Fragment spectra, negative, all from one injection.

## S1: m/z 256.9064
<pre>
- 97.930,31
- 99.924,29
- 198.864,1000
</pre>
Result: Reads as inorganic or metal-containing ion. This scan alone may not settle the call. Estimated probability 0.78. Observed at 8.3 min. Energy setting: 21.5.

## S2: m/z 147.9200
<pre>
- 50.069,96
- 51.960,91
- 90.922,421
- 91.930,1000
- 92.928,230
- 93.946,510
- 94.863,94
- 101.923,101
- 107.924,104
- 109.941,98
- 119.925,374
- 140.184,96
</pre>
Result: Reads as inorganic or metal-containing ion. Estimated probability 0.80. Observed at 8.3 min. Energy setting: 21.5.

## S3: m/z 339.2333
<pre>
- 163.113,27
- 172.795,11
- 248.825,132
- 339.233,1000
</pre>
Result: Best ion formula, uncertain: C23H31O2-. Observed at 8.3 min. Energy setting: 21.5.

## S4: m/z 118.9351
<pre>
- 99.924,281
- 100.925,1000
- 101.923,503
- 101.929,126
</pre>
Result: Reads as inorganic or metal-containing ion. This scan alone may not settle the call. Estimated probability 0.78. The spectrum may be mixed. Observed at 8.3 min. Energy setting: 21.5.

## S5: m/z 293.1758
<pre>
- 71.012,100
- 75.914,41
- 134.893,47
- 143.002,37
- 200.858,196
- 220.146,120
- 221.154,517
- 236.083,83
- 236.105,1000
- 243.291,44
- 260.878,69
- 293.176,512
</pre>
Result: Likely formula C17H26O4 ([M-H]-, ion C17H25O4-). This scan alone may not settle the call. Estimated probability 0.92. Observed at 8.3 min. Energy setting: 21.5.
Assigned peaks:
220.146: C14H20O2-•
221.154: C14H21O2- (loss of C3H4O2)
236.105: C13H16O4-•
293.176: C17H25O4- (precursor)

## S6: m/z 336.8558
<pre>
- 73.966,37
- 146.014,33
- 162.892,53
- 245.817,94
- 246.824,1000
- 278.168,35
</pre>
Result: Reads as inorganic or metal-containing ion. Estimated probability 0.80. Observed at 8.3 min. Energy setting: 21.5.

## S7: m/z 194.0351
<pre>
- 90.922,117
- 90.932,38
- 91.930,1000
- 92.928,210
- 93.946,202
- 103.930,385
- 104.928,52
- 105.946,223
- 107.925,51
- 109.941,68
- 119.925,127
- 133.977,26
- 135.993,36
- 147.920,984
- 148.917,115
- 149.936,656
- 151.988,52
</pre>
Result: Reads as inorganic or metal-containing ion. Estimated probability 0.80. The spectrum may be mixed. Observed at 8.3 min. Energy setting: 21.5.

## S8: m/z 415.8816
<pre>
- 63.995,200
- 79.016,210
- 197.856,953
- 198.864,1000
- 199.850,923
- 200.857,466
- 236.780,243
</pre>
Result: Reads as inorganic or metal-containing ion. Estimated probability 0.80. The spectrum may be mixed. Observed at 8.3 min. Energy setting: 21.5.

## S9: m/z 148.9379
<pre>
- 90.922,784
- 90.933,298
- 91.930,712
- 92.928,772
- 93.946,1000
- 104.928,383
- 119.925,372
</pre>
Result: Reads as inorganic or metal-containing ion. Estimated probability 0.80. The spectrum may be mixed. Observed at 8.3 min. Energy setting: 21.5.

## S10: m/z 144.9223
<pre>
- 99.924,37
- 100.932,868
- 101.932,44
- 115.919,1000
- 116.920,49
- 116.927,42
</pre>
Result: Reads as inorganic or metal-containing ion. Estimated probability 0.80. Observed at 8.3 min. Energy setting: 21.5.

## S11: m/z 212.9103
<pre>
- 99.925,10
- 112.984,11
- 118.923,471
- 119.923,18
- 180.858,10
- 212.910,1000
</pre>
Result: Reads as inorganic or metal-containing ion. Estimated probability 0.80. Observed at 8.3 min. Energy setting: 21.5.

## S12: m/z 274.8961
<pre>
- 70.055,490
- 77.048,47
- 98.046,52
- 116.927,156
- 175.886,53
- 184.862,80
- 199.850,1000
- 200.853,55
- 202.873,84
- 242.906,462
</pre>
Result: Reads as inorganic or metal-containing ion. Estimated probability 0.80. Observed at 8.3 min. Energy setting: 21.5.

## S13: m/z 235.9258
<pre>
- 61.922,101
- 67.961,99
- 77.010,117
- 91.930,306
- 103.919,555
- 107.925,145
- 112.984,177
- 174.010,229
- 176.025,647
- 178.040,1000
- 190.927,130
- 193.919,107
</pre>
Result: Reads as inorganic or metal-containing ion. This scan alone may not settle the call. Estimated probability 0.78. Observed at 8.3 min. Energy setting: 21.5.

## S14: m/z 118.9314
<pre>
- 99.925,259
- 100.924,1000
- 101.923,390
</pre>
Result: Reads as inorganic or metal-containing ion. Estimated probability 0.80. The spectrum may be mixed. Observed at 8.3 min. Energy setting: 21.5.

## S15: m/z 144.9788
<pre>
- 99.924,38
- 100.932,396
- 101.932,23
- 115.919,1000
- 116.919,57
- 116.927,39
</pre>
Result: Reads as inorganic or metal-containing ion. Estimated probability 0.80. The spectrum may be mixed. Observed at 8.3 min. Energy setting: 21.5.

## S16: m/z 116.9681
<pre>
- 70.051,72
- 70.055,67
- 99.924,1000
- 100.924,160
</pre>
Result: Reads as inorganic or metal-containing ion. This scan alone may not settle the call. Estimated probability 0.78. The spectrum may be mixed. Observed at 8.3 min. Energy setting: 21.5.

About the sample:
Species: Solanum lycopersicum
Mass spectrometer: Thermo Q Exactive Plus Orbitrap
Extract: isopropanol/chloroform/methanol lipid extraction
Strain: Moneymaker
Method: C30 reversed phase, negative mode
Material: roots
Treatment: hypoxia (48 h waterlogging)
Title: Hypoxia-driven dynamics of tomato root lipidome
Accession: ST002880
